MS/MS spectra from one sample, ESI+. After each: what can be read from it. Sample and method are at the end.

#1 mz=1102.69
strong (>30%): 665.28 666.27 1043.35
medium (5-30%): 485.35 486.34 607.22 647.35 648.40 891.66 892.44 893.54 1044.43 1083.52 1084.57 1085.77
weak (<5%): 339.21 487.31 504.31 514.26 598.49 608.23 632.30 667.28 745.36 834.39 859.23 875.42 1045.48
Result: [M+H]+ of C60H92N8O11; a weak lead is Aureobasidin A, CCC(C)C1NC(=O)C2CCCN2C(=O)C(Cc2ccccc2)N(C)C(=O)C(Cc2ccccc2)NC(=O)C(C(C)C)N(C)C(=O)C(C(C)CC)OC(=O)C(C(C)(C)O)N(C)C(=O)C(CC(C)C)NC(=O)C(C(C)C)N(C)C1=O or something close to it. What was isolated is the M+1 isotope of that ion. Confidence 0.52. RT 40.1 min. Collision energy 35.

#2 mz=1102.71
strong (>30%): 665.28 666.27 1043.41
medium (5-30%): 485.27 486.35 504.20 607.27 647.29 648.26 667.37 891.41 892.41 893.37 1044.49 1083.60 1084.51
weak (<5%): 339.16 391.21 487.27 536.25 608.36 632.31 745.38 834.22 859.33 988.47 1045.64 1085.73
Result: [M+H]+ of C60H92N8O11; a weak lead is Aureobasidin A, CCC(C)C1NC(=O)C2CCCN2C(=O)C(Cc2ccccc2)N(C)C(=O)C(Cc2ccccc2)NC(=O)C(C(C)C)N(C)C(=O)C(C(C)CC)OC(=O)C(C(C)(C)O)N(C)C(=O)C(CC(C)C)NC(=O)C(C(C)C)N(C)C1=O or something close to it. What was isolated is the M+1 isotope of that ion. Confidence 0.58. RT 40.8 min. Collision energy 35.

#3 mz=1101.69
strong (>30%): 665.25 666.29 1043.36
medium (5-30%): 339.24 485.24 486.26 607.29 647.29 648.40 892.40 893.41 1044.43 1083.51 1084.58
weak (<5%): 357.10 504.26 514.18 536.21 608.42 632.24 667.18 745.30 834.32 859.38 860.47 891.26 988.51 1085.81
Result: [M+H]+ of C60H92N8O11; a weak lead is Aureobasidin A, CCC(C)C1NC(=O)C2CCCN2C(=O)C(Cc2ccccc2)N(C)C(=O)C(Cc2ccccc2)NC(=O)C(C(C)C)N(C)C(=O)C(C(C)CC)OC(=O)C(C(C)(C)O)N(C)C(=O)C(CC(C)C)NC(=O)C(C(C)C)N(C)C1=O or something close to it. A better scan would help confirm this. Confidence 0.52. RT 41.9 min. Collision energy 35.
Possible structures for C60H92N8O11 [M+H]+ (probability): Aureobasidin A, CCC(C)C1NC(=O)C2CCCN2C(=O)C(Cc2ccccc2)N(C)C(=O)C(Cc2ccccc2)NC(=O)C(C(C)C)N(C)C(=O)C(C(C)CC)OC(=O)C(C(C)(C)O)N(C)C(=O)C(CC(C)C)NC(=O)C(C(C)C)N(C)C1=O 0.52 | CCC(C)C1OC(=O)C(C(C)(C)O)N(C)C(=O)C(CC(C)C)NC(=O)C(C(C)C)N(C)C(=O)C(CC(C)C)NC(=O)C2CCCN2C(=O)C(Cc2ccccc2)N(C)C(=O)C(Cc2ccccc2)NC(=O)C(C(C)C)N(C)C1=O 0.09 | CCC(C)C1NC(=O)C2CCCN2C(=O)C(Cc2ccccc2)N(C)C(=O)C(Cc2ccccc2)NC(=O)C(C(C)C)N(C)C(=O)C(C(C)CC)OC(=O)C(C(O)CC)N(C)C(=O)C(CC(C)C)NC(=O)C(C(C)C)N(C)C1=O 0.04 | CCC(C)C1NC(=O)C2CCCN2C(=O)C(Cc2ccccc2)N(C)C(=O)C(Cc2ccccc2)NC(=O)C(C(C)C)N(C)C(=O)C(C(C)CC)OC(=O)C(C(C)CO)N(C)C(=O)C(CC(C)C)NC(=O)C(C(C)C)N(C)C1=O 0.04 | not listed 0.31

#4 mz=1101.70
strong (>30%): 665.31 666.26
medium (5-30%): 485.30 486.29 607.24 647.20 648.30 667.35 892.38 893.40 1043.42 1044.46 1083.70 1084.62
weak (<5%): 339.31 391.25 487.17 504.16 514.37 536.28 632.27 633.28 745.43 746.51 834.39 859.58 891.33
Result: [M+H]+ of C60H92N8O11; a weak lead is Aureobasidin A, CCC(C)C1NC(=O)C2CCCN2C(=O)C(Cc2ccccc2)N(C)C(=O)C(Cc2ccccc2)NC(=O)C(C(C)C)N(C)C(=O)C(C(C)CC)OC(=O)C(C(C)(C)O)N(C)C(=O)C(CC(C)C)NC(=O)C(C(C)C)N(C)C1=O or something close to it. A better scan would help confirm this. Confidence 0.52. RT 42.3 min. Collision energy 35.
Possible structures for C60H92N8O11 [M+H]+ (probability): Aureobasidin A, CCC(C)C1NC(=O)C2CCCN2C(=O)C(Cc2ccccc2)N(C)C(=O)C(Cc2ccccc2)NC(=O)C(C(C)C)N(C)C(=O)C(C(C)CC)OC(=O)C(C(C)(C)O)N(C)C(=O)C(CC(C)C)NC(=O)C(C(C)C)N(C)C1=O 0.52 | CCC(C)C1OC(=O)C(C(C)(C)O)N(C)C(=O)C(CC(C)C)NC(=O)C(C(C)C)N(C)C(=O)C(CC(C)C)NC(=O)C2CCCN2C(=O)C(Cc2ccccc2)N(C)C(=O)C(Cc2ccccc2)NC(=O)C(C(C)C)N(C)C1=O 0.03 | not listed 0.45

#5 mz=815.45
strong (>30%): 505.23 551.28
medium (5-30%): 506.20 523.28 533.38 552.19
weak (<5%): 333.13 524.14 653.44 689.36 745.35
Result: Ion formula probably C43H68NaO13+. The call may need more than this one scan. Confidence 0.62. RT 46.7 min. Collision energy 35.

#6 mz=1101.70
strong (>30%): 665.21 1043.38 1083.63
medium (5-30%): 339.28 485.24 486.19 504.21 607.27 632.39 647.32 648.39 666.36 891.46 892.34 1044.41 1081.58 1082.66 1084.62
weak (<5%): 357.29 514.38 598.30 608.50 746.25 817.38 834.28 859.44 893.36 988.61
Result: [M+H]+ of C60H92N8O11; a weak lead is Aureobasidin A, CCC(C)C1NC(=O)C2CCCN2C(=O)C(Cc2ccccc2)N(C)C(=O)C(Cc2ccccc2)NC(=O)C(C(C)C)N(C)C(=O)C(C(C)CC)OC(=O)C(C(C)(C)O)N(C)C(=O)C(CC(C)C)NC(=O)C(C(C)C)N(C)C1=O or something close to it. A better scan would help confirm this. Confidence 0.52. RT 49.7 min. Collision energy 35.
Possible structures for C60H92N8O11 [M+H]+ (probability): Aureobasidin A, CCC(C)C1NC(=O)C2CCCN2C(=O)C(Cc2ccccc2)N(C)C(=O)C(Cc2ccccc2)NC(=O)C(C(C)C)N(C)C(=O)C(C(C)CC)OC(=O)C(C(C)(C)O)N(C)C(=O)C(CC(C)C)NC(=O)C(C(C)C)N(C)C1=O 0.52 | CCC(C)C1OC(=O)C(C(C)(C)O)N(C)C(=O)C(CC(C)C)NC(=O)C(C(C)C)N(C)C(=O)C(CC(C)C)NC(=O)C2CCCN2C(=O)C(Cc2ccccc2)N(C)C(=O)C(Cc2ccccc2)NC(=O)C(C(C)C)N(C)C1=O 0.07 | CCC(C)C1NC(=O)C2CCCN2C(=O)C(Cc2ccccc2)N(C)C(=O)C(Cc2ccccc2)NC(=O)C(C(C)C)N(C)C(=O)C(C(C)CC)OC(=O)C(C(O)CC)N(C)C(=O)C(CC(C)C)NC(=O)C(C(C)C)N(C)C1=O 0.03 | CCC(C)C1NC(=O)C2CCCN2C(=O)C(Cc2ccccc2)N(C)C(=O)C(Cc2ccccc2)NC(=O)C(C(C)C)N(C)C(=O)C(C(C)CC)OC(=O)C(C(C)CO)N(C)C(=O)C(CC(C)C)NC(=O)C(C(C)C)N(C)C1=O 0.03 | not listed 0.35

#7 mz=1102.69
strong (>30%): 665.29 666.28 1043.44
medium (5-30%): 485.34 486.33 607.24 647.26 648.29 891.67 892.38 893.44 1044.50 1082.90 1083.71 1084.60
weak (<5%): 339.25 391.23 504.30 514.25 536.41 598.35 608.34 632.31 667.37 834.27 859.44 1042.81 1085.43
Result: [M+H]+ of C60H92N8O11; a weak lead is Aureobasidin A, CCC(C)C1NC(=O)C2CCCN2C(=O)C(Cc2ccccc2)N(C)C(=O)C(Cc2ccccc2)NC(=O)C(C(C)C)N(C)C(=O)C(C(C)CC)OC(=O)C(C(C)(C)O)N(C)C(=O)C(CC(C)C)NC(=O)C(C(C)C)N(C)C1=O or something close to it. What was isolated is the M+1 isotope of that ion. Confidence 0.52. RT 51.6 min. Collision energy 35.

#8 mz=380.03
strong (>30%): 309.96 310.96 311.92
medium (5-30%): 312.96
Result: Likely inorganic or metal-containing ion. Confidence 0.65. RT 51.7 min. Collision energy 35.

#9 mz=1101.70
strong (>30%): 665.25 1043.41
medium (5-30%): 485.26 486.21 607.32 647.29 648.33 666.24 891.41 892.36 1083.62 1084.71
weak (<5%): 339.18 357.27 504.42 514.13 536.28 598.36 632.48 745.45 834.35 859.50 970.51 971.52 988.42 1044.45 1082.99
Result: [M+H]+ of C60H92N8O11; a weak lead is Aureobasidin A, CCC(C)C1NC(=O)C2CCCN2C(=O)C(Cc2ccccc2)N(C)C(=O)C(Cc2ccccc2)NC(=O)C(C(C)C)N(C)C(=O)C(C(C)CC)OC(=O)C(C(C)(C)O)N(C)C(=O)C(CC(C)C)NC(=O)C(C(C)C)N(C)C1=O or something close to it. A better scan would help confirm this. Confidence 0.52. RT 55.7 min. Collision energy 35.
Possible structures for C60H92N8O11 [M+H]+ (probability): Aureobasidin A, CCC(C)C1NC(=O)C2CCCN2C(=O)C(Cc2ccccc2)N(C)C(=O)C(Cc2ccccc2)NC(=O)C(C(C)C)N(C)C(=O)C(C(C)CC)OC(=O)C(C(C)(C)O)N(C)C(=O)C(CC(C)C)NC(=O)C(C(C)C)N(C)C1=O 0.52 | CCC(C)C1OC(=O)C(C(C)(C)O)N(C)C(=O)C(CC(C)C)NC(=O)C(C(C)C)N(C)C(=O)C(CC(C)C)NC(=O)C2CCCN2C(=O)C(Cc2ccccc2)N(C)C(=O)C(Cc2ccccc2)NC(=O)C(C(C)C)N(C)C1=O 0.03 | not listed 0.45

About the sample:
Listed for the study as a whole: Arabidopsis thaliana, blank sample
MS platform: LTQ-FT (Thermo Fisher Scientific)
Run details: tissue: leaf; genotype: wild-type; organism: Arabidopsis thaliana; ecotype: Col-0
Study: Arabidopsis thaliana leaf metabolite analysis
